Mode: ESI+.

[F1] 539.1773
Other peaks [below 25%]: [171.1041 174.0913 185.1075 [C12H13N2+] 186.0913 [C12H12NO+] 218.0632 236.0736 275.0925]
Main peaks [above 25% of base peak]: [170.0963 225.1385 274.0894]
Result: Best ion formula, uncertain: C27H31N4O4S2+. Estimated probability 0.55. It comes off at 28.0 min.

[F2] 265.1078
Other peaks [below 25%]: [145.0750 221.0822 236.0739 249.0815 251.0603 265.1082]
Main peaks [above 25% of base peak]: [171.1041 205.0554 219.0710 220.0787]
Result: Likely formula C14H17NO2S ([M+H]+, ion C14H18NO2S+). The selected precursor is its M+1 isotope peak. Estimated probability 0.88. It comes off at 23.9 min.

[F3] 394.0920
Other peaks [below 25%]: [188.0527 [C11H10NS+] 204.0796 219.0709 236.0738]
Main peaks [above 25% of base peak]: [203.0763]
Result: Likely formula C22H19NO2S2 ([M+H]+, ion C22H20NO2S2+). Estimated probability 0.77. It comes off at 34.3 min.

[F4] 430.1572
Other peaks [below 25%]: [196.0994 219.0666]
Main peaks [above 25% of base peak]: [170.0963 171.1042 174.0913 180.0807 194.0093 195.0916 [C13H11N2+] 218.0633 [C12H12NOS+] 236.0739]
Result: [M+H]+ of C25H23N3O2S; a weak lead is CN(C)c1cccc2c(S(=O)(=O)NN=C(c3ccccc3)c3ccccc3)cccc12 or something close to it. Likely class: Naphthalenes. Estimated probability 0.51. It comes off at 32.0 min.
Structure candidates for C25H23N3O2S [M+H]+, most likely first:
  CN(C)c1cccc2c(S(=O)(=O)NN=C(c3ccccc3)c3ccccc3)cccc12 (25%)
  not listed (75%)

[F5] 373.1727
Other peaks [below 25%]: [203.0727 281.1198 295.1350 310.1471 325.1698 [C23H21N2+ (loss of CH4S)] 359.1529]
Main peaks [above 25% of base peak]: [171.1042 202.0685 [C12H12NS+] 358.1497 373.1736 [precursor]]
Result: [M+H]+ of C24H24N2S; best candidate, uncertain: CN(C)c1ccc(Sc2ccc(N(C)C)c3ccccc23)c2ccccc12. This scan alone may not settle the call. Estimated probability 0.56. It comes off at 41.7 min.
Structure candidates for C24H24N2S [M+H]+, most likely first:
  CN(C)c1ccc(Sc2ccc(N(C)C)c3ccccc23)c2ccccc12 (56%)
  not listed (44%)

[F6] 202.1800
Other peaks [below 25%]: [57.0706 [C4H9+] 118.0864 [C5H12NO2+ (loss of C6H12)] 202.1800 [precursor]]
Main peaks [above 25% of base peak]: [174.1488 [C9H20NO2+ (loss of C2H4)]]
Result: [M+H]+ of C11H23NO2; a weak lead is ethyl N,N-dibutylcarbamate, CCCCN(CCCC)C(=O)OCC or something close to it. Estimated probability 0.52. It comes off at 29.1 min.
Structure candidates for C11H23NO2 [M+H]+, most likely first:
  ethyl N,N-dibutylcarbamate, CCCCN(CCCC)C(=O)OCC (45%)
  not listed (55%)

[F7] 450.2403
Main peaks [above 25% of base peak]: [69.0705 [C5H9+] 73.0654 [C4H9O+] 97.0652 [C6H9O+] 111.0807 [C7H11O+] 113.0963 [C7H13O+] 129.0910 [C7H13O2+] 171.1041 186.0913 [C12H12NO+] 235.0660 360.1735 [C19H26N3O2S+ (loss of C4H10O2)]]
Result: Likely formula C23H35N3O4S ([M+H]+, ion C23H36N3O4S+). Estimated probability 0.90. It comes off at 34.3 min.

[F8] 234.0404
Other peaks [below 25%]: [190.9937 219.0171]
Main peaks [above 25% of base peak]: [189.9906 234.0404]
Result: Formula candidates: C12H12NS2+ (score 0.50, explains 75%); C11H8NO5+ (score 0.15, explains 75%). If right, neutral C12H11NS2, [M+H]+. It comes off at 43.0 min.

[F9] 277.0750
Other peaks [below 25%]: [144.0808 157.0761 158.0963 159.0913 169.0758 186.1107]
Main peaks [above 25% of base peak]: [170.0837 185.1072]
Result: Reads as calcium adduct ion (CaC14H13N4+). Estimated probability 0.53. It comes off at 30.5 min.

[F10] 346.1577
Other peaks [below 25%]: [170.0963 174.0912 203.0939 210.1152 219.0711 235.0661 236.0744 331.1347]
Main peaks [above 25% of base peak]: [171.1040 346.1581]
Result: Likely formula C18H23N3O2S ([M+H]+, ion C18H24N3O2S+). Estimated probability 0.75. It comes off at 24.1 min.

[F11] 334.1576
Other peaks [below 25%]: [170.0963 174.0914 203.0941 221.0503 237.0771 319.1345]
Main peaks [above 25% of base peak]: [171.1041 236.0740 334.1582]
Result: Likely formula C17H23N3O2S ([M+H]+, ion C17H24N3O2S+). Estimated probability 0.89. It comes off at 24.8 min.

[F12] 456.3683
Other peaks [below 25%]: [57.0706 [C4H9+] 59.9909 [CH2NS+] 69.0706 [C5H9+] 83.0860 [C6H11+] 173.1193 206.1030 [C9H20NS2+]]
Main peaks [above 25% of base peak]: [116.0530 [C5H10NS+] 172.1153 [C9H18NS+] 456.3690 [precursor]]
Result: Best ion formula, uncertain: C27H54NS2+. Estimated probability 0.66. It comes off at 36.2 min.
Structure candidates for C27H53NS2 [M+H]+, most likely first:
  CCCCCCCCC=CCCCCCCCCSC(=S)N(CCCC)CCCC (in silico) (15%)
  not listed (85%)

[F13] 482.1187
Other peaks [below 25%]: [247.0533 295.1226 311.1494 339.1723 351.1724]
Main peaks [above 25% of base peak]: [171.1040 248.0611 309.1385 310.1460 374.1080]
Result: Formula candidates: C21H25NO10P+ (score 0.33, explains 93%). It comes off at 26.7 min.

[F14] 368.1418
Other peaks [below 25%]: [157.0886 172.0754 [C11H10NO+] 174.0912 203.0940 221.0503 237.0768]
Main peaks [above 25% of base peak]: [170.0963 171.1041 236.0739 368.1423 [precursor]]
Result: [M+H]+ of C20H21N3O2S; a weak lead is Cc1ccccc1C=NNS(=O)(=O)c1cccc2c(N(C)C)cccc12 or something close to it. Estimated probability 0.50. It comes off at 27.3 min.

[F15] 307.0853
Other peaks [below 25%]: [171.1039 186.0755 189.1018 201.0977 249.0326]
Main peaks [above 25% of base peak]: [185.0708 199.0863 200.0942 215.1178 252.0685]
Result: Formula candidates: C13H15N4O3S+ (score 0.61, explains 97%); C9H21N2NaO4PS+ (score 0.26, explains 100%). If right, neutral C13H14N4O3S, [M+H]+. Assuming C13H15N4O3S+: peaks explained: 252.0685 C12H14NO3S+, 249.0326 C11H9N2O3S+, 215.1178 C13H15N2O+, 199.0863 C12H11N2O+, 189.1018 C11H13N2O+. It comes off at 30.4 min.

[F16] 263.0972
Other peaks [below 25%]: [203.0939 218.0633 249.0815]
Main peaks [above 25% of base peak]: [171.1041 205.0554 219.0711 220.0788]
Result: Reads as calcium adduct ion (CaC16H17N+). Estimated probability 0.50. It comes off at 23.5 min.

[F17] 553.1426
Other peaks [below 25%]: [158.0957 [C11H12N+] 159.0916 [C10H11N2+] 169.0757 170.0838 186.1108]
Main peaks [above 25% of base peak]: [185.1073 [C12H13N2+]]
Result: Best ion formula, uncertain: C24H25N8O4S2+. Estimated probability 0.55. It comes off at 28.1 min.

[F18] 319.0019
Other peaks [below 25%]: [92.0499 [C6H6N+] 166.9861]
Main peaks [above 25% of base peak]: [124.0217 [C6H6NS+] 152.0164 [C7H6NOS+] 167.9936 [C7H6NS2+]]
Result: Best ion formula, uncertain: C14H11N2OS3+. Estimated probability 0.55. It comes off at 24.9 min.

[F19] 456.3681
Other peaks [below 25%]: [57.0706 [C4H9+] 59.9909 [CH2NS+] 69.0706 [C5H9+] 83.0859 [C6H11+] 173.1187 204.0875 [C9H18NS2+] 206.1032 [C9H20NS2+]]
Main peaks [above 25% of base peak]: [116.0530 [C5H10NS+] 172.1154 [C9H18NS+] 456.3692 [precursor]]
Result: Best ion formula, uncertain: C27H54NS2+. Estimated probability 0.66. It comes off at 33.8 min.
Structure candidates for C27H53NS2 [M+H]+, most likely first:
  CCCCCCCCC=CCCCCCCCCSC(=S)N(CCCC)CCCC (in silico) (15%)
  not listed (85%)

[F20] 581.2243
Other peaks [below 25%]: [97.0764 [C5H9N2+] 170.0963 172.1120 [C12H14N+] 174.0911 346.1581]
Main peaks [above 25% of base peak]: [96.0812 [C6H10N+] 111.0919 [C6H11N2+] 171.1041 218.0633 [C12H12NOS+] 236.0738]
Result: Likely formula C30H36N4O4S2 ([M+H]+, ion C30H37N4O4S2+). Estimated probability 0.81. It comes off at 31.0 min.

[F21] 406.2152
Other peaks [below 25%]: [55.0550 [C4H7+] 172.1115 [C12H14N+]]
Main peaks [above 25% of base peak]: [141.1386 [C8H17N2+] 155.1541 [C9H19N2+] 170.0963 171.1041 174.0912 218.0633 [C12H12NOS+] 236.0739 250.0768]
Result: Likely formula C21H31N3O3S ([M+H]+, ion C21H32N3O3S+). Likely class: Naphthalenes. Estimated probability 0.84. It comes off at 24.5 min.

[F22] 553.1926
Other peaks [below 25%]: [170.0834 [C8H12NO3+] 174.0913 186.0912 [C12H12NO+] 235.0656 [C10H11N4OS+]]
Main peaks [above 25% of base peak]: [170.0963 171.1041 185.1073 [C12H13N2+] 234.0592 [C12H12NO2S+] 236.0736 274.0893]
Result: Likely formula C28H32N4O4S2 ([M+H]+, ion C28H33N4O4S2+). Estimated probability 0.83. It comes off at 28.6 min.

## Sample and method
Source given for the study: environmental samples
Method: carbonyl derivatization
Data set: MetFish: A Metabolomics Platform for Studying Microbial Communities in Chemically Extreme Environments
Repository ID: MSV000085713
